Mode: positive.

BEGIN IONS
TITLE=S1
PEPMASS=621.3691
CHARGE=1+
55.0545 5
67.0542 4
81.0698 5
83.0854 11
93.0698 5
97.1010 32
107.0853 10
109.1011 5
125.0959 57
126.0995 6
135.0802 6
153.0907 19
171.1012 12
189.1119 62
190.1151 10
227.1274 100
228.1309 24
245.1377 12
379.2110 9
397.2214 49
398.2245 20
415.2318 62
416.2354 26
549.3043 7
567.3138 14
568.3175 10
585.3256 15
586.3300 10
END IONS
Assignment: Small ions: 171.1012 C9H15O3+, 153.0907 C9H13O2+, 135.0802 C9H11O+, 125.0959 C8H13O+, 109.1011 C8H13+, 107.0853 C8H11+, 97.1010 C7H13+, 83.0854 C6H11+, 81.0698 C6H9+, 55.0545 C4H7+. Retention time: 5.8 min.

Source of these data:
Source given for the study: built environment
MS platform: Q Exactive
Sample metadata: extract: 50% ethanol; setting: office building; surface location: garbage_can; method: C18 positive ESI Q Exactive Plus; material: metal surface swab
Project: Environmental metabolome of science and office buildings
